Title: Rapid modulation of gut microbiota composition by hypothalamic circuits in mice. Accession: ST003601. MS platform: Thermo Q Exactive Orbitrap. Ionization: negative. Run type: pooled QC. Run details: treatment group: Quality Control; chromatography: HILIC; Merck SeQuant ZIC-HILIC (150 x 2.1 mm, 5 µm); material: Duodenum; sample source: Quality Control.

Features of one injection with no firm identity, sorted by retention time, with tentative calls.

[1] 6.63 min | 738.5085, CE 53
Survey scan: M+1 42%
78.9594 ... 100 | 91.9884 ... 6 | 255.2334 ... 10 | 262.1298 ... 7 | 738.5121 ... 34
Best ion formula, uncertain: C41H73NO8P-. This scan alone may not settle the call.
Assigned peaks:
- 738.5121 precursor
- 255.2334 C16H31O2-
- 78.9594 O3P-

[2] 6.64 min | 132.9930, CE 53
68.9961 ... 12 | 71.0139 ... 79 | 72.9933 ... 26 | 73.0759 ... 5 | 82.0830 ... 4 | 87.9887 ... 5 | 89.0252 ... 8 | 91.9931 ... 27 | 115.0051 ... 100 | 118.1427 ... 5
Fragments with one fitting formula: 71.0139 C3H3O2-. The spectrum may be mixed.

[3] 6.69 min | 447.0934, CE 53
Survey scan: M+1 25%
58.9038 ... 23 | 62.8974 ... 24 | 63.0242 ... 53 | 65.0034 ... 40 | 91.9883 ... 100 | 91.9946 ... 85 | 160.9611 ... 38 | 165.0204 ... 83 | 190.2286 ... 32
Composition C21H19O11-; not identified further. This scan alone may not settle the call. Some main peaks are unassigned, so the spectrum may be mixed.

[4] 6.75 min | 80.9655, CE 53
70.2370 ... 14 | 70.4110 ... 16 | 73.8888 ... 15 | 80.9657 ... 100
Best ion formula, uncertain: HO3S-. May be an in-source fragment. The spectrum may be mixed.

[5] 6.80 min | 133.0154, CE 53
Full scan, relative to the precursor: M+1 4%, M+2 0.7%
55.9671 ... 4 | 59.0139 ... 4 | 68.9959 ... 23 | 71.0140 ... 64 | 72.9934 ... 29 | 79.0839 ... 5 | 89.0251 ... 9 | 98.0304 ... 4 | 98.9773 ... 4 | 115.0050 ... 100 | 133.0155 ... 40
Best ion formula, uncertain: C5HN4O-. This scan alone may not settle the call.

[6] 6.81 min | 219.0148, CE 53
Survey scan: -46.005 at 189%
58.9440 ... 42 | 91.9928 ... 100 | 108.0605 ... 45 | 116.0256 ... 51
Composition C7H7O8-; not identified further. This ion alone may not settle the call. Some main peaks are unassigned, so the spectrum may be mixed.

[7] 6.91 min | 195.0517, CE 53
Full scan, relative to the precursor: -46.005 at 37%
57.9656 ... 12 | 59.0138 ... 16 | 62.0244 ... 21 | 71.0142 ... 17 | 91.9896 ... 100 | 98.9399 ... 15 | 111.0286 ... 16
Fragments with one fitting formula: 71.0142 C3H3O2-, 59.0138 C2H3O2-.

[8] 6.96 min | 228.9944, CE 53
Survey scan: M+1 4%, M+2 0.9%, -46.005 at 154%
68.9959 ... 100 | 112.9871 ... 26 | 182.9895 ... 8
Best ion formula, uncertain: C4H3F6O4-.
Assigned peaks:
- 182.9895 C3HF6O2- (CH2O2 lost)
- 68.9959 CF3- (C3H3F3O4 lost)

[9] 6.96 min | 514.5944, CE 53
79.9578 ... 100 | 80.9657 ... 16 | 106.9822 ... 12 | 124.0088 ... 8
Reads as inorganic or metal-containing ion. The spectrum may be mixed.

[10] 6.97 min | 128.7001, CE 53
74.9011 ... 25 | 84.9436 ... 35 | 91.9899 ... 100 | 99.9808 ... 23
Reads as inorganic or metal-containing ion. The spectrum may be mixed.

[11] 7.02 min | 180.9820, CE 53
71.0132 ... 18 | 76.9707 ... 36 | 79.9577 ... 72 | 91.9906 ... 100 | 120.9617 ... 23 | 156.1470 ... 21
Reads as inorganic or metal-containing ion.

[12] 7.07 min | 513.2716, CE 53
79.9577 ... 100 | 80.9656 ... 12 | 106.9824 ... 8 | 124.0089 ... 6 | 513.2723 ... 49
C26H42NO7S-; most likely C26H43NO7S as [M-H]-. No structure assigned. Likely class: Steroids and steroid derivatives. The selected precursor is its M+1 isotope peak.

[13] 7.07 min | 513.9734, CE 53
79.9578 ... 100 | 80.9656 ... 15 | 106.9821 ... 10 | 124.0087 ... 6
Reads as inorganic or metal-containing ion. The spectrum may be mixed.

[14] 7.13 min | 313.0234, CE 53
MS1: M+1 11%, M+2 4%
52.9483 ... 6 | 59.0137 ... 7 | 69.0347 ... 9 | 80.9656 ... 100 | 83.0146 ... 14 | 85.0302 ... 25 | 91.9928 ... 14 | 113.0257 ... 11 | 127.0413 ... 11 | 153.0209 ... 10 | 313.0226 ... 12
Fragments with one fitting formula: 69.0347 C4H5O-, 59.0137 C2H3O2-. Candidate ion formulas, none certain: C9H13O10S- 0.29.

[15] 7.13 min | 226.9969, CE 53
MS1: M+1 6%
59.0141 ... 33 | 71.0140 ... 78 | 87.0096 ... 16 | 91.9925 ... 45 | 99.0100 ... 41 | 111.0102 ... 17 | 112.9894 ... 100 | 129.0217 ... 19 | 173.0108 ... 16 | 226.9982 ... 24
Reads as magnesium adduct ion (MgC8H8O4Cl-).
